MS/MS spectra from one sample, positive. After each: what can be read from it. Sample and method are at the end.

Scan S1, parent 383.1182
(131.051,0.04) | (142.061,0.04) | (146.063,0.09) | (163.178,0.05) | (173.089,0.05) | (181.043,0.06) | (181.073,0.20) [C10H10N2Na+] | (182.073,0.04) | (188.074,0.18) | (189.071,0.05) | (194.868,0.06) | (198.003,0.06) | (203.053,1.00) [C7H8N4NaO2+] | (204.056,0.07) | (205.098,0.27) | (206.986,0.05) | (209.076,0.04) | (219.133,0.07) | (221.063,0.09) [C7H10N4NaO3+] | (223.041,0.04) | (224.060,0.04) | (252.032,0.05) | (264.086,0.05) | (267.032,0.04) | (273.045,0.07) | (289.066,0.05) [C11H9N6O4+] | (381.077,0.11) | (381.291,0.04)
What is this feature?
Ion formula probably C14H16N8NaO4+. Eluted at 1.6 min.

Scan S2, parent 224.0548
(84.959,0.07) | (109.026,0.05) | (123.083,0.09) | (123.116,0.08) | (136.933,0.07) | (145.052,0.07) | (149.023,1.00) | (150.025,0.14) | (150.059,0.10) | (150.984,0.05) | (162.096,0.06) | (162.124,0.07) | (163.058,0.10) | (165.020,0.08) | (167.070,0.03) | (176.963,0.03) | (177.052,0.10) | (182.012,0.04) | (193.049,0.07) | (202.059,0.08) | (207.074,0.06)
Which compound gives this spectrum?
Mass differences fit C2H5NO2 to 149.023. Tentative formulas, best first: C10H10NO5+ (score 0.19, explains 25%). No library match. Eluted at 1.9 min.

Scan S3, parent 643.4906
(102.069,0.06) | (162.944,0.12) | (177.117,0.07) | (177.172,0.07) | (184.071,0.11) | (190.887,0.10) | (191.046,0.06) | (220.074,0.07) | (264.785,0.08) | (293.241,0.08) | (295.014,0.07) | (331.235,0.07) | (333.189,0.13) | (333.240,1.00) | (334.245,0.44) | (343.275,0.06) | (375.252,0.06) [C23H35O4+] | (425.209,0.14) | (445.733,0.06) | (448.314,0.06) | (458.799,0.08) | (459.184,0.06) | (482.776,0.07) | (487.273,0.14) | (535.276,0.07) | (536.617,0.07) | (570.370,0.06) | (576.981,0.07)
Annotation?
Ion formula probably C38H68NaO6+. Eluted at 8.8 min.

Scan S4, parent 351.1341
(91.051,0.05) | (128.005,0.04) | (135.114,0.04) | (137.009,0.05) | (147.044,1.00) [C9H7O2+] | (148.048,0.24) | (152.069,0.04) | (169.049,0.05) [C8H9O4+] | (175.146,0.04) | (183.057,0.05) | (190.087,0.04) | (200.857,0.05) | (217.128,0.04) | (224.019,0.06) | (225.095,0.04) | (225.162,0.05) | (235.094,0.05) [C13H15O4+] | (251.119,0.05) | (257.183,0.06) | (257.941,0.04) | (263.086,0.06) | (271.201,0.06) | (275.208,0.05) | (289.144,0.06) | (311.071,0.07) | (313.761,0.09) | (336.881,0.06) | (349.201,0.04)
What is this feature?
Ion formula probably C20H19N2O4+. Eluted at 3.9 min.

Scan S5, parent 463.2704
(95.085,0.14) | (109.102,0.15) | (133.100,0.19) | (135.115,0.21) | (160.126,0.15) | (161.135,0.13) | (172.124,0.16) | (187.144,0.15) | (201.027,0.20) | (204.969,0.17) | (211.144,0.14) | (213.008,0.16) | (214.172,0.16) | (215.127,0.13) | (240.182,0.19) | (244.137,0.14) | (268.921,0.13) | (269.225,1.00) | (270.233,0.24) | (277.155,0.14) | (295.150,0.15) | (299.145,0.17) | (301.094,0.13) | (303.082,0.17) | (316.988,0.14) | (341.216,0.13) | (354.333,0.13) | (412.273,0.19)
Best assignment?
Ion formula probably C26H39O7+. A better scan would help confirm this. Some main peaks are unassigned, so the spectrum may be mixed. Eluted at 5.0 min.

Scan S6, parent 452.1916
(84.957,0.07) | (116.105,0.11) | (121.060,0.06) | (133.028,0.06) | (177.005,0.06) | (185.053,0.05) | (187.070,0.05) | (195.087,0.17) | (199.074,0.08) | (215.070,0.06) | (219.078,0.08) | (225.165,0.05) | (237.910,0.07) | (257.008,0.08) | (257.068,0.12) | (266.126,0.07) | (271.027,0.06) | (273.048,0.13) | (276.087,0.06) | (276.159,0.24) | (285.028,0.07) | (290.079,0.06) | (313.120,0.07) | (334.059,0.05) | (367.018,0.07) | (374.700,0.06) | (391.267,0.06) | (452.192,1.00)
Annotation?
Mass differences fit C6H8O6 to 276.159. No confident formula. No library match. Eluted at 1.8 min.

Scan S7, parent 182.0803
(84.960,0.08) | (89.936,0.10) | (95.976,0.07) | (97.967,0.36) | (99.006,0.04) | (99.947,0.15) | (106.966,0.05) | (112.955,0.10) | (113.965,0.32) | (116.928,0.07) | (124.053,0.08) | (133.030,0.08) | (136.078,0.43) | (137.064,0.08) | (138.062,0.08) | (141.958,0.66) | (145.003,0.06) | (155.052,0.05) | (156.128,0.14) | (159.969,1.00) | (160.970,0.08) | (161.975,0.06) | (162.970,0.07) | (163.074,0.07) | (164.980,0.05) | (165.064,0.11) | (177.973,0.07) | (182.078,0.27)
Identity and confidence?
Ion formula probably C9H12NO3+. Some main peaks are unassigned, so the spectrum may be mixed. Eluted at 0.9 min.

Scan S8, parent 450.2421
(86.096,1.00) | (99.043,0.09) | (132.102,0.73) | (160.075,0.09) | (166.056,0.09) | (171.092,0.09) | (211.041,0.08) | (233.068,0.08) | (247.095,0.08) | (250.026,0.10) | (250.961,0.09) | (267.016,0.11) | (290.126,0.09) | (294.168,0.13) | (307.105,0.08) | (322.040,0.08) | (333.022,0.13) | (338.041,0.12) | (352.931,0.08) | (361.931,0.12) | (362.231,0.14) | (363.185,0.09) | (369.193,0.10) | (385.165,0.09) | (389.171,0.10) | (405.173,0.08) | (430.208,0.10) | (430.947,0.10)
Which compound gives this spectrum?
Low-mass fragments fit 132.102 C6H14NO2+, 86.096 C5H12N+. Possible markers: 86.096 (leucine or isoleucine immonium). No confident formula. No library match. Eluted at 2.7 min.

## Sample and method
Source: Homo sapiens
Mass spectrometer: maXis 4G
Preparation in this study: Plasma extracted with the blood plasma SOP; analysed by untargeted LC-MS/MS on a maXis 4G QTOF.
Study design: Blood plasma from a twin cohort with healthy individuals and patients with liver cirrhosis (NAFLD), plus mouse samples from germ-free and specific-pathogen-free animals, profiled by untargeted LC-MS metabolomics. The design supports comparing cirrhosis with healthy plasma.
Clinical group: liver cirrhosis
Material: blood plasma
Study: Nobel twin study blood plasma
MassIVE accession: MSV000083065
